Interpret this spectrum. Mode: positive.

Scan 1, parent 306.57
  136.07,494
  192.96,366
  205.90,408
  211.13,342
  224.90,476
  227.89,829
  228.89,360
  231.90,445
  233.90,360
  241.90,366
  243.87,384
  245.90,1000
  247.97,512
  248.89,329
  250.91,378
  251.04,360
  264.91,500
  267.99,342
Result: Reads as inorganic or metal-containing ion. Retention 171 s.

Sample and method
Listed for the study as a whole: Acropora yongei, Pocillopora damicornis, Bryopsis, Halimeda
MS platform: maXis
Study design: Laboratory experiment in which the coral Acropora yongei was placed in direct and indirect interaction with two algae species, another coral species, and cold temperature. The design tests how these interactions alter coral and algal metabolite profiles.
Method: maXis instrument
Title: coral-algae laboratory interaction experiments
Keywords: coral, algae
